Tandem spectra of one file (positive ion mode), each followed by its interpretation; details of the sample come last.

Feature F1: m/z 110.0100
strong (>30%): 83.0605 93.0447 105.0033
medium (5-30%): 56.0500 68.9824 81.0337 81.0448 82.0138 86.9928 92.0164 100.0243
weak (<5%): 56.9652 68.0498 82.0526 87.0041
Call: Not annotated. tR 0.2 min.

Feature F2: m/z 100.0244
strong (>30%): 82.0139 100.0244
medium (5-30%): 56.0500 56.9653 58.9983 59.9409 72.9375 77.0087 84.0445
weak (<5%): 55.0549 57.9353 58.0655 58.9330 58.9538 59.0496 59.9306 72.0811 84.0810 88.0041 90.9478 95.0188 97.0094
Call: Losses from the precursor: H2O to 82.0139. tR 0.2 min.

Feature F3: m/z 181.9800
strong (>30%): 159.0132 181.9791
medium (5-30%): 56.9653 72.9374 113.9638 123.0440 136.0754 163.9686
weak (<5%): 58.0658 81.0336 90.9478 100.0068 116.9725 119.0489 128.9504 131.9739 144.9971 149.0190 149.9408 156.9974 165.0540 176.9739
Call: Losses from the precursor: H2O to 163.9686. tR 0.3 min.

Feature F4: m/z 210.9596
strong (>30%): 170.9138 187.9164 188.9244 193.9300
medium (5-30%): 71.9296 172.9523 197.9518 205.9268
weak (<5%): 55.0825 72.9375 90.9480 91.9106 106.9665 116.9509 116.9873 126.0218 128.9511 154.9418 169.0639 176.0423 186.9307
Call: Reads as inorganic or metal-containing ion. (p = 0.80). tR 0.3 min.

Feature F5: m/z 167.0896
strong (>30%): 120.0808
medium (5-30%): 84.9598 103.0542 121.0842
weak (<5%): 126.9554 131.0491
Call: Likely Phenylalanine, NC(Cc1ccccc1)C(=O)O (C9H11NO2, [M+H]+). The selected precursor is its M+1 isotope peak. (p = 0.86). tR 0.5 min.

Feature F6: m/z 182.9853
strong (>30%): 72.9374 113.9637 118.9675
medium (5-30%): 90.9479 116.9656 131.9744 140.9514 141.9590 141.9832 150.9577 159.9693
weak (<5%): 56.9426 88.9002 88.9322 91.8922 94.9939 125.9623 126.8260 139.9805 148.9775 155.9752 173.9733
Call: Reads as inorganic or metal-containing ion. (p = 0.80). tR 2.3 min.

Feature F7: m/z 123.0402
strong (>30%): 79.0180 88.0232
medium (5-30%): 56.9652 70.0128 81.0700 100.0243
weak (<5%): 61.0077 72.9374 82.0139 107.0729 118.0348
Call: Reads as magnesium adduct ion (MgC4H7N2O+). (p = 0.75). tR 5.0 min.

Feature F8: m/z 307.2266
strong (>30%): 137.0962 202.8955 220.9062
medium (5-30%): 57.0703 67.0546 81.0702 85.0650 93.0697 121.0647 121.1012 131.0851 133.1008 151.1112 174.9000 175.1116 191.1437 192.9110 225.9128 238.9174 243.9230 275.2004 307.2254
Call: Best ion formula, uncertain: C19H31O3+. A better scan would help confirm this. Some main peaks are unassigned, so the spectrum may be mixed. tR 6.3 min.

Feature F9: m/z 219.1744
strong (>30%): 155.9335 219.1741 [C15H23O+ (precursor)]
medium (5-30%): 67.0546 [C5H7+ (C10H16O lost)] 79.0544 [C6H7+ (C9H16O lost)] 81.0700 [C6H9+ (C9H14O lost)] 91.0542 [C7H7+ (C8H16O lost)] 93.0697 [C7H9+ (C8H14O lost)] 95.0849 [C7H11+ (C8H12O lost)] 100.9430 107.0856 [C8H11+ (C7H12O lost)] 119.0857 [C9H11+ (C6H12O lost)] 121.1012 [C9H13+ (C6H10O lost)] 131.0856 [C10H11+ (C5H12O lost)] 132.0165 133.0435 135.1169 [C10H15+ (C5H8O lost)] 136.9639 145.1006 [C11H13+ (C4H10O lost)] 154.9741
weak (<5%): 54.0239 71.9805
Call: The ion is C15H23O+. (p = 1.00). tR 7.1 min.

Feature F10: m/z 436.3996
strong (>30%): 89.0597 133.0862 195.1227 [C8H19O5+]
medium (5-30%): 75.9050 201.2078 239.1480 252.7675 343.1537
Call: Tentatively 2-[2-[2-(2-hexadecoxyethoxy)ethoxy]ethoxy]ethanol, CCCCCCCCCCCCCCCCOCCOCCOCCOCCO or a related isomer (C24H50O5, [M+NH4]+). Class: Organooxygen compounds. (p = 0.70). tR 7.8 min.
Structure candidates for C24H50O5 [M+NH4]+, most likely first: 2-[2-[2-(2-hexadecoxyethoxy)ethoxy]ethoxy]ethanol, CCCCCCCCCCCCCCCCOCCOCCOCCOCCO 0.70; other 0.30

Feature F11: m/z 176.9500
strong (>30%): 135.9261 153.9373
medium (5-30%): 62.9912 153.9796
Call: Reads as inorganic or metal-containing ion. (p = 0.80). tR 8.2 min.

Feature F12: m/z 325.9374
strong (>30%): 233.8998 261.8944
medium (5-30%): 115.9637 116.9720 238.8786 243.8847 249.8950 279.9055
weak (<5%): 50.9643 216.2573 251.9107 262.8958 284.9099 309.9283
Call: Reads as inorganic or metal-containing ion. (p = 0.80). tR 8.3 min.

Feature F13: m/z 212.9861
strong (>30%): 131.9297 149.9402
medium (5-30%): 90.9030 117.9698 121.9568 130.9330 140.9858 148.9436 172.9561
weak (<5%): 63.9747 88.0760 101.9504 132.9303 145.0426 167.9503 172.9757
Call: Reads as inorganic or metal-containing ion. (p = 0.80). tR 8.7 min.

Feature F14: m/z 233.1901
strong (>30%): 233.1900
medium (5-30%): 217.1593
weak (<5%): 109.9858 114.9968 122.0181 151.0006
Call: C16H25O+; most likely C16H24O as [M+H]+. No structure assigned. tR 9.5 min.

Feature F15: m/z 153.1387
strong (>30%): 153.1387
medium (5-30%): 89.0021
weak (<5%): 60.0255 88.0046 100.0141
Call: Best ion formula, uncertain: C9H17N2+. Another ion of the same compound would help confirm this. tR 10.7 min.

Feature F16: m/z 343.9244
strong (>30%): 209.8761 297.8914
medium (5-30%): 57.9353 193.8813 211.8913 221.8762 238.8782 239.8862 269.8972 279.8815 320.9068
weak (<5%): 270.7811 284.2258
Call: Reads as inorganic or metal-containing ion. (p = 0.80). tR 11.8 min.

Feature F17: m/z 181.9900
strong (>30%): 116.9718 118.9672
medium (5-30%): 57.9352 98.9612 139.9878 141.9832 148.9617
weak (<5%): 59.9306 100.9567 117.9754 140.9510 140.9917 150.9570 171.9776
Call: Reads as inorganic or metal-containing ion. (p = 0.80). tR 11.8 min.

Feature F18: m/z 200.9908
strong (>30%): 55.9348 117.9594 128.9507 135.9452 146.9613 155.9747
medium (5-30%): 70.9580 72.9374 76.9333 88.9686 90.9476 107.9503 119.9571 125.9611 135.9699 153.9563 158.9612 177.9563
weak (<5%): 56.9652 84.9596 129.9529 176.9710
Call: Reads as inorganic or metal-containing ion. (p = 0.80). tR 12.1 min.

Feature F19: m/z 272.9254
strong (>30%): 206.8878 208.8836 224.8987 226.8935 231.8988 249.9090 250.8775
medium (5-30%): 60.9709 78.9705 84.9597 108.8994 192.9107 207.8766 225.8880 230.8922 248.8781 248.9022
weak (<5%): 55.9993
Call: Reads as inorganic or metal-containing ion. (p = 0.80). tR 12.2 min.

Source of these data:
Source: Mus musculus
Mass spectrometer: Q Exactive
Study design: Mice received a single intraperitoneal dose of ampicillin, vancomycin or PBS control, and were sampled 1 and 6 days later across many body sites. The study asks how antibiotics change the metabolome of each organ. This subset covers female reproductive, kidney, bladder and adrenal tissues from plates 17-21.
Extract: methanol-water (1:1)
Sex: female
Method: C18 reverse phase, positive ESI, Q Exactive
Title: ABX 3D Mouse Plates 17-21
